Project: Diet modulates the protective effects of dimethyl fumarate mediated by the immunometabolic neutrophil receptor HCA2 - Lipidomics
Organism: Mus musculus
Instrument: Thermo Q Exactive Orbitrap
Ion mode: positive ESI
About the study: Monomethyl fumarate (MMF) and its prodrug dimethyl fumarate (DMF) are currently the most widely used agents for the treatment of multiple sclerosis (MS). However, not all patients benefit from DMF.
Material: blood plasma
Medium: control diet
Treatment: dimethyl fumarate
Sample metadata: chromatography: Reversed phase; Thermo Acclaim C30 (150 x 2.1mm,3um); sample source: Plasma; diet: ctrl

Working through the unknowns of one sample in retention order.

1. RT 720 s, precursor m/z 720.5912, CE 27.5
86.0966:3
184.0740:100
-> Likely the lipid PC O-32:0 (C40H82NO7P, [M+H]+).
Fragment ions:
184.0740: C5H15NO4P+

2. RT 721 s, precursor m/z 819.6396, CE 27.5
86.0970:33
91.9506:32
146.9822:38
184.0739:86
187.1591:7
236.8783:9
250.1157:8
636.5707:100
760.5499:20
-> Likely the lipid SM 41:3;O2 (C46H89N2O6P, [M+Na]+). Another ion of the same compound would help confirm this.
Fragment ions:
86.0970: C5H12N+
146.9822: C2H5NaO4P+

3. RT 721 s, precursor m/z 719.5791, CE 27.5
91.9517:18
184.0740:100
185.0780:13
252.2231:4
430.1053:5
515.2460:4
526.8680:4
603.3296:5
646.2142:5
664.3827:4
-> Likely the lipid PC O-32:1 (C40H80NO7P, [M+H]+). What was isolated is the M+1 isotope of that ion.

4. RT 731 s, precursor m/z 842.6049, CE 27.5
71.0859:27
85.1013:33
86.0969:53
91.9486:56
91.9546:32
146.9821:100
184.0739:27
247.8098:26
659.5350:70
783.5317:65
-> C48H86NNaO7P+; most likely C48H86NO7P as [M+Na]+. No structure assigned. Class: Glycerophospholipids.
Fragment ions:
71.0859: C5H11+
85.1013: C6H13+
86.0969: C5H12N+
146.9821: C2H5NaO4P+
783.5317: C45H77NaO7P+

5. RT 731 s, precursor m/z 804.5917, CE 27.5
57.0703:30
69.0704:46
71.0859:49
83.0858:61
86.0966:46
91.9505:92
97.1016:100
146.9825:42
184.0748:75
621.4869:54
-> Fragments with one fitting formula: 97.1016 C7H13+, 86.0966 C5H12N+, 83.0858 C6H11+, 71.0859 C5H11+, 69.0704 C5H9+, 57.0703 C4H9+.

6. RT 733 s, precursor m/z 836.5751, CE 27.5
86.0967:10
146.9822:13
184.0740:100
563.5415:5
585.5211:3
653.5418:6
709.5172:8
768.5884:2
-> Ion formula probably C47H83NO9P+. The spectrum may be mixed.
Fragment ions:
86.0967: C5H12N+
184.0740: C5H15NO4P+
563.5415: C37H71O3+
709.5172: C41H74O7P+

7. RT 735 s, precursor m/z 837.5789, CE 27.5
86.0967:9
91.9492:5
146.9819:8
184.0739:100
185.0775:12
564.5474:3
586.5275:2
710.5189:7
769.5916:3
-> Ion formula probably C47H83NO9P+. The spectrum may be mixed.

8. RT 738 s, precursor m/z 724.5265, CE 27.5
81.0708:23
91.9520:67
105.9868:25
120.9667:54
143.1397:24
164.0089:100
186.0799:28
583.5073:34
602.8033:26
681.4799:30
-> Ion formula C39H76NNaO7P+; adduct and structure open. Another ion of the same compound would help confirm this.

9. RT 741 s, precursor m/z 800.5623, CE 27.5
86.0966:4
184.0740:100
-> Ion formula probably C42H84KNO8P+. Another ion of the same compound would help confirm this. The spectrum may be mixed.

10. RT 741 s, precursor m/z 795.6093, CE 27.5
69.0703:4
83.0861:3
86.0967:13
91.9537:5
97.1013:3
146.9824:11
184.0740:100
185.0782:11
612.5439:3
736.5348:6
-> Likely the lipid PC O-38:5 (C46H84NO7P, [M+H]+). What was isolated is the M+1 isotope of that ion.

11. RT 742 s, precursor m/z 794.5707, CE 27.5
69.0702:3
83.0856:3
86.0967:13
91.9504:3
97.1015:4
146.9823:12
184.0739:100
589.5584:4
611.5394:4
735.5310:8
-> Ion formula probably C45H81NO8P+. The spectrum may be mixed.
Fragment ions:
86.0967: C5H12N+
97.1015: C7H13+
184.0739: C5H15NO4P+
735.5310: C43H76O7P+

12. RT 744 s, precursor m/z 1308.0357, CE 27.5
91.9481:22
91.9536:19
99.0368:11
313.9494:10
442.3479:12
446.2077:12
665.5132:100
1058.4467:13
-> Ion formula C82H140NaO10+; adduct and structure open. Another ion of the same compound would help confirm this. Some main peaks are unassigned, so the spectrum may be mixed.

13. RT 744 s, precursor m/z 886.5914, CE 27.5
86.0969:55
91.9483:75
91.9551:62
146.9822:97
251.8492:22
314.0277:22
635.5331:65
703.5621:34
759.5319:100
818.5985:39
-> Fragments with one fitting formula: 86.0969 C5H12N+. Often a marker: 86.0969 (leucine or isoleucine immonium); isomers are possible.

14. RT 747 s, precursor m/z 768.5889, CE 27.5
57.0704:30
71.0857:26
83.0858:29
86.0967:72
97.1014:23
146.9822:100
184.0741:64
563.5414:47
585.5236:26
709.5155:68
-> Ion formula probably C42H84NNaO7P+. Class: Glycerophospholipids.
Fragment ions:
57.0704: C4H9+
71.0857: C5H11+
83.0858: C6H11+
86.0967: C5H12N+
97.1014: C7H13+
146.9822: C2H5NaO4P+
709.5155: C39H75NaO7P+

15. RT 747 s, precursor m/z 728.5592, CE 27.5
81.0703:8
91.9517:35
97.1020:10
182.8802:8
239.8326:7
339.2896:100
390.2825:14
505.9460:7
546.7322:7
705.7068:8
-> Likely the lipid PE O-36:3 (C41H78NO7P, [M+H]+). This scan alone may not settle the call.
Fragment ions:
81.0703: C6H9+
97.1020: C7H13+
339.2896: C21H39O3+
390.2825: C27H36NO+

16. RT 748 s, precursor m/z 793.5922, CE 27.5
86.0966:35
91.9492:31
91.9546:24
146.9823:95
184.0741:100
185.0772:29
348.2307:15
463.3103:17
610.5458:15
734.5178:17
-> Ion formula probably C46H83NO7P+. What was isolated is the M+1 isotope of that ion.

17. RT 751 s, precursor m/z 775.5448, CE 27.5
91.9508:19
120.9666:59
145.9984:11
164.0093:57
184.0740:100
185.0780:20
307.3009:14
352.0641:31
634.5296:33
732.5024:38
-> Precursor loses C2H8NO4P to 634.5296.

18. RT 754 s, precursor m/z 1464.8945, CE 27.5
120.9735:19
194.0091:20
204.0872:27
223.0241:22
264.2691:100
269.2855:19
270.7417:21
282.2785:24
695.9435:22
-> Ion formula probably C73H130N3O26+. Another ion of the same compound would help confirm this.
Fragment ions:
204.0872: C8H14NO5+
223.0241: C10H7O6+
264.2691: C18H34N+
269.2855: C18H37O+
282.2785: C18H36NO+

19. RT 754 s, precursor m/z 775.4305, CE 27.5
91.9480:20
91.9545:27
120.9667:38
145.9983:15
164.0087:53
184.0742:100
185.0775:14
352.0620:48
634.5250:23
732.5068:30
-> No confident match or formula. The spectrum may be mixed.

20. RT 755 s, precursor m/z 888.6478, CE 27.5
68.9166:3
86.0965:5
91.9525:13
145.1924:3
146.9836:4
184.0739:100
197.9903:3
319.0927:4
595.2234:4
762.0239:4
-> Likely the lipid PC 44:7 (C52H90NO8P, [M+H]+).
Fragment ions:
86.0965: C5H12N+
184.0739: C5H15NO4P+

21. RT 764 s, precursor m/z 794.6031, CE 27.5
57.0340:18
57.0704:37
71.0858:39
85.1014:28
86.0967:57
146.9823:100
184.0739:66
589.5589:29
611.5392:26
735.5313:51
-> C44H86NNaO7P+; most likely C44H86NO7P as [M+Na]+. No structure assigned. Class: Glycerophospholipids.
Fragment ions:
57.0340: C3H5O+
57.0704: C4H9+
71.0858: C5H11+
85.1014: C6H13+
86.0967: C5H12N+
146.9823: C2H5NaO4P+
735.5313: C41H77NaO7P+

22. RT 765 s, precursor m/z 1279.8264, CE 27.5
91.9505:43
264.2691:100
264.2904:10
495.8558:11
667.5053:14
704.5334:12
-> C65H119N2O22+; most likely C65H118N2O22 as [M+H]+. No structure assigned. This scan alone may not settle the call.
Fragment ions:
264.2691: C18H34N+
Ranked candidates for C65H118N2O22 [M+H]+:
CCCCCCCCC=CCCCCCCCCCCCCCC(=O)NC(COC1OC(CO)C(OC2OC(CO)C(O)C(OC3(C(=O)O)CC(O)C(NC(=O)CO)C(C(O)C(O)CO)O3)C2O)C(O)C1O)C(O)C=CCCCCCCCCCCCCC: 0.11
not listed: 0.89

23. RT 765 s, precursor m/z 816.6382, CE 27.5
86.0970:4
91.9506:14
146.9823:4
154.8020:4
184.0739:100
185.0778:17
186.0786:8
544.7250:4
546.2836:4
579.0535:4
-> Likely the lipid PC 38:2 (C46H88NO8P, [M+H]+). What was isolated is the M+2 isotope of that ion.

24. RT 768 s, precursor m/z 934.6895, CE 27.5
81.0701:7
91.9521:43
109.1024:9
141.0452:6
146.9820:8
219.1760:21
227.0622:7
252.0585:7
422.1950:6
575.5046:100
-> Fragments with one fitting formula: 141.0452 C9H5N2+, 109.1024 C8H13+, 81.0701 C6H9+.

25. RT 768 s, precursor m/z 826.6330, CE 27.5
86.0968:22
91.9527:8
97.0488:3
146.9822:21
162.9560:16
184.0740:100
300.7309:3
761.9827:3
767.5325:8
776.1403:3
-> Ion formula probably C47H89NO8P+. The spectrum may be mixed.
Fragment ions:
86.0968: C5H12N+
184.0740: C5H15NO4P+

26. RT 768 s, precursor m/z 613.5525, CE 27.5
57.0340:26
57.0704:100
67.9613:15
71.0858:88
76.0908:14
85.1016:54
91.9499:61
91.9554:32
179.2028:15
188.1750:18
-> Fragments with one fitting formula: 85.1016 C6H13+, 71.0858 C5H11+, 57.0704 C4H9+, 57.0340 C3H5O+.

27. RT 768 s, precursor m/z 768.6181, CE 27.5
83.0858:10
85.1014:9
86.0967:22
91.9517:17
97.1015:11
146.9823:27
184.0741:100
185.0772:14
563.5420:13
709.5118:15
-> Fragments with one fitting formula: 97.1015 C7H13+, 86.0967 C5H12N+, 85.1014 C6H13+, 83.0858 C6H11+. The spectrum may be mixed.

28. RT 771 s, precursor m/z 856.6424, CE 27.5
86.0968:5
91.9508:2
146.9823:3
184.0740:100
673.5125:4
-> Tentatively the lipid PC 40:3;O (C48H90NO9P, [M+H]+).
Fragment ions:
86.0968: C5H12N+
184.0740: C5H15NO4P+

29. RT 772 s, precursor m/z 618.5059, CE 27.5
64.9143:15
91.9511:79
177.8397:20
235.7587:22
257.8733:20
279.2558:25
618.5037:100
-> Likely inorganic or metal-containing ion.

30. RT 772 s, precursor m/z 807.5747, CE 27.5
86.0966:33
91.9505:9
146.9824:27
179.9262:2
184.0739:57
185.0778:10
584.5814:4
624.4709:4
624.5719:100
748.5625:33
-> Likely the lipid PC 38:6 (C46H80NO8P, [M+H]+). What was isolated is the M+1 isotope of that ion. The spectrum may be mixed.

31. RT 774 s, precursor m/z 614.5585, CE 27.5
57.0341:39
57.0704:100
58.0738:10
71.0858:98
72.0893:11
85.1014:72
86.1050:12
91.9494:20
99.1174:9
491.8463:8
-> Fragments with one fitting formula: 99.1174 C7H15+, 85.1014 C6H13+, 71.0858 C5H11+, 57.0704 C4H9+, 57.0341 C3H5O+.

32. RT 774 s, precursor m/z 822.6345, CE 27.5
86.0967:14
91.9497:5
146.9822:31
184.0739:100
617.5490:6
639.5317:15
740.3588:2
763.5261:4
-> C48H89NO7P+; most likely C48H88NO7P as [M+H]+. No structure assigned. Class: Glycerophospholipids. This scan alone may not settle the call. The spectrum may be mixed.
Fragment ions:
86.0967: C5H12N+
184.0739: C5H15NO4P+
617.5490: C40H73O4+
639.5317: C35H76O7P+

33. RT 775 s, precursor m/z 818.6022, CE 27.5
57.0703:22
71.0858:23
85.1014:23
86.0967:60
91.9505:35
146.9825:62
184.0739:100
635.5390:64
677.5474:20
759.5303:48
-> Precursor loses C3H9N to 759.5303. Fragments with one fitting formula: 86.0967 C5H12N+, 85.1014 C6H13+, 71.0858 C5H11+, 57.0703 C4H9+.

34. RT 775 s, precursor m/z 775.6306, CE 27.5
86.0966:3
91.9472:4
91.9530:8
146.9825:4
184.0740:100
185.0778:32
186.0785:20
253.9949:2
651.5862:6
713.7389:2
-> Likely the lipid SM 38:1;O3 (C43H88N2O7P, [M]+).
Fragment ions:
184.0740: C5H15NO4P+
